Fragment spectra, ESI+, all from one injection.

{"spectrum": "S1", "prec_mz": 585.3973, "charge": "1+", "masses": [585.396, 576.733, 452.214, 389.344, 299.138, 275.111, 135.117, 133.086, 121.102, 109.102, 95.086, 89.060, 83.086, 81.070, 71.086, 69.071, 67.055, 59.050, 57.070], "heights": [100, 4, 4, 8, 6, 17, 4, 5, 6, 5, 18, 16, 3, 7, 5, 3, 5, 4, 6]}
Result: Tentatively CCCCCCCCCCCCCCCCCC(=O)OCCOCCOCCOCCOCCOCC(=O)O or a related isomer (C30H58O9, [M+Na]+). This scan alone may not settle the call. Estimated probability 0.62. tR 8.5 min.
Candidates for C30H58O9 [M+Na]+, with the chance of each: CCCCCCCCCCCCCCCCCC(=O)OCCOCCOCCOCCOCCOCC(=O)O (0.62); something else (0.38)
Assigned peaks: 585.396: precursor; 275.111: C10H20NaO7+; 135.117: C10H15+; 109.102: C8H13+; 95.086: C7H11+; 89.060: C4H9O2+; 83.086: C6H11+; 81.070: C6H9+; 71.086: C5H11+; 69.071: C5H9+; 67.055: C5H7+; 59.050: C3H7O+; 57.070: C4H9+

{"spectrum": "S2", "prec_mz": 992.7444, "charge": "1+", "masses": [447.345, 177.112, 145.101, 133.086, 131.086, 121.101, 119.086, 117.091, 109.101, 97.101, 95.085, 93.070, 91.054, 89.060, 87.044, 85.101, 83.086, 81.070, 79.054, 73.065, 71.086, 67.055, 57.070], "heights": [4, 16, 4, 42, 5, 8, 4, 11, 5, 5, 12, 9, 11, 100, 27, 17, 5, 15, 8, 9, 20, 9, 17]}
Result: Tentatively CCCCCCCCCCCCCCCCCCOCCOCCOCCOCCOCCOCCOCCOCCOCCOCCOCCOCCOCCOCCOCCOCCO or a related isomer (C50H102O17, [M+NH4]+). Estimated probability 0.60. tR 8.7 min.
Candidates for C50H102O17 [M+NH4]+, with the chance of each: CCCCCCCCCCCCCCCCCCOCCOCCOCCOCCOCCOCCOCCOCCOCCOCCOCCOCCOCCOCCOCCOCCO (0.60); something else (0.40)
Assigned peaks: 447.345: C28H47O4+; 177.112: C8H17O4+; 145.101: C11H13+; 131.086: C10H11+; 119.086: C9H11+; 117.091: C6H13O2+; 109.101: C8H13+; 97.101: C7H13+; 95.085: C7H11+; 93.070: C7H9+; 91.054: C7H7+; 89.060: C4H9O2+; 87.044: C4H7O2+; 85.101: C6H13+; 83.086: C6H11+; 81.070: C6H9+; 79.054: C6H7+; 73.065: C4H9O+; 71.086: C5H11+; 67.055: C5H7+; 57.070: C4H9+

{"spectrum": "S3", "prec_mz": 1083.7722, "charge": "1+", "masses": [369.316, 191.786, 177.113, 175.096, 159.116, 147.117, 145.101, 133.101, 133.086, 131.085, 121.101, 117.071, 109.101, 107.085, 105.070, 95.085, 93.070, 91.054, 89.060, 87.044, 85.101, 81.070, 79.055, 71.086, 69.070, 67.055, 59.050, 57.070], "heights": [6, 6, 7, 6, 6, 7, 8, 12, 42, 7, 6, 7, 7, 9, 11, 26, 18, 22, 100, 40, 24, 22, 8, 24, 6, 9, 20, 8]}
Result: Fragments with one fitting formula: 159.116 C12H15+, 147.117 C11H15+, 145.101 C11H13+, 131.085 C10H11+, 109.101 C8H13+, 107.085 C8H11+, 105.070 C8H9+, 95.085 C7H11+, 93.070 C7H9+, 91.054 C7H7+, 89.060 C4H9O2+, 87.044 C4H7O2+, 85.101 C6H13+, 81.070 C6H9+, 79.055 C6H7+, 71.086 C5H11+, 69.070 C5H9+, 67.055 C5H7+, 59.050 C3H7O+, 57.070 C4H9+. tR 8.6 min.

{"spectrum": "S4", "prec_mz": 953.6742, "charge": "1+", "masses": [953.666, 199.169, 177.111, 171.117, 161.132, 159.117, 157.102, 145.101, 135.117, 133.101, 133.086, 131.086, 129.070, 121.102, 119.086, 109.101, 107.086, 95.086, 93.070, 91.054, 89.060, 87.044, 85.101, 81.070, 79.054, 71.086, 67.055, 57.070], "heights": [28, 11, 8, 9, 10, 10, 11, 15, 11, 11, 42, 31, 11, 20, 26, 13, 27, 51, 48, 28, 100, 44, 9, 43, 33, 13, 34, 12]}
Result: Likely formula C48H98O16 ([M+Na]+, ion C48H98NaO16+). This ion alone may not settle the call. Estimated probability 0.80. tR 8.7 min.
Assigned peaks: 953.666: precursor; 199.169: C12H23O2+; 177.111: C8H17O4+; 171.117: C13H15+; 161.132: C12H17+; 159.117: C12H15+; 157.102: C12H13+; 145.101: C11H13+; 135.117: C10H15+; 131.086: C10H11+; 129.070: C10H9+; 119.086: C9H11+; 109.101: C8H13+; 107.086: C8H11+; 95.086: C7H11+; 93.070: C7H9+; 91.054: C7H7+; 89.060: C4H9O2+; 87.044: C4H7O2+; 85.101: C6H13+; 81.070: C6H9+; 79.054: C6H7+; 71.086: C5H11+; 67.055: C5H7+; 57.070: C4H9+

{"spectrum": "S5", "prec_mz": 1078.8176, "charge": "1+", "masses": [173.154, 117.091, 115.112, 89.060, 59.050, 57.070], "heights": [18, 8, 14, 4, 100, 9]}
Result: Fragments with one fitting formula: 173.154 C10H21O2+, 117.091 C6H13O2+, 115.112 C7H15O+, 59.050 C3H7O+, 57.070 C4H9+. tR 8.6 min.

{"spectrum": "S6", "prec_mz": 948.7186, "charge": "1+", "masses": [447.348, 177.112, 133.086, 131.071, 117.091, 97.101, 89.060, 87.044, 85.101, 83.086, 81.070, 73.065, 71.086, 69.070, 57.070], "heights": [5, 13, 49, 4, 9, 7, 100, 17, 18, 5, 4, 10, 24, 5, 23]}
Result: Likely formula C48H98O16 ([M+NH4]+, ion C48H102NO16+). This scan alone may not settle the call. Estimated probability 0.78. tR 8.7 min.
Candidates for C48H98O16 [M+NH4]+, with the chance of each: CCCCCCCCCCCCCCCCCCOCCOCCOCCOCCOCCOCCOCCOCCOCCOCCOCCOCCOCCOCCOCCO (0.35); something else (0.65)
Assigned peaks: 447.348: C28H47O4+; 177.112: C8H17O4+; 131.071: C6H11O3+; 117.091: C6H13O2+; 97.101: C7H13+; 89.060: C4H9O2+; 87.044: C4H7O2+; 85.101: C6H13+; 83.086: C6H11+; 81.070: C6H9+; 73.065: C4H9O+; 71.086: C5H11+; 69.070: C5H9+; 57.070: C4H9+

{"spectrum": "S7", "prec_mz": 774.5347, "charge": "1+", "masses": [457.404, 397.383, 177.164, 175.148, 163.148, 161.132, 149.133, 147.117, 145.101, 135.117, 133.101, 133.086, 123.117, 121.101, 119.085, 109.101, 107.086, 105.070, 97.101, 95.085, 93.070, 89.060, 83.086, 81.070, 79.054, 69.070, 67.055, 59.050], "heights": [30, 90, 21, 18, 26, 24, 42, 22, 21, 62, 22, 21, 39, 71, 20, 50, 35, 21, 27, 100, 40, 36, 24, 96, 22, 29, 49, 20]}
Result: Fragments with one fitting formula: 163.148 C12H19+, 161.132 C12H17+, 149.133 C11H17+, 147.117 C11H15+, 145.101 C11H13+, 135.117 C10H15+, 123.117 C9H15+, 119.085 C9H11+, 109.101 C8H13+, 107.086 C8H11+, 105.070 C8H9+, 97.101 C7H13+, 95.085 C7H11+, 93.070 C7H9+, 89.060 C4H9O2+, 83.086 C6H11+, 81.070 C6H9+, 79.054 C6H7+, 69.070 C5H9+, 67.055 C5H7+, 59.050 C3H7O+. tR 8.6 min.

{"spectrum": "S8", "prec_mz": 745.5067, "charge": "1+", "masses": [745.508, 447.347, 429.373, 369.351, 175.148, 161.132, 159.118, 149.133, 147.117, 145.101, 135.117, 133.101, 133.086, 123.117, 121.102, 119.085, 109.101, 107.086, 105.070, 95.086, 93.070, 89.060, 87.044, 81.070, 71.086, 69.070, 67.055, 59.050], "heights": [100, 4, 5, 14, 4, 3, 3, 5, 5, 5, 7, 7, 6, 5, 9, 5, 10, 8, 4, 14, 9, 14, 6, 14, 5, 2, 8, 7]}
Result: Fragments with one fitting formula: 161.132 C12H17+, 149.133 C11H17+, 147.117 C11H15+, 145.101 C11H13+, 135.117 C10H15+, 123.117 C9H15+, 119.085 C9H11+, 109.101 C8H13+, 107.086 C8H11+, 105.070 C8H9+, 95.086 C7H11+, 93.070 C7H9+, 89.060 C4H9O2+, 87.044 C4H7O2+, 81.070 C6H9+, 71.086 C5H11+, 69.070 C5H9+, 67.055 C5H7+, 59.050 C3H7O+. Formula candidates: C40H73O12+ 0.24. tR 8.5 min.

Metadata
Sample origin: Homo sapiens
MS platform: Q Exactive
Study design: Untargeted metabolomics of stool from healthy participants, part of a study of eating behavior development.
Material: stool
Clinical group: healthy
Method: C18 RP-UHPLC, Q Exactive, positive mode
Extract: ethanol-water (9:1)
Title: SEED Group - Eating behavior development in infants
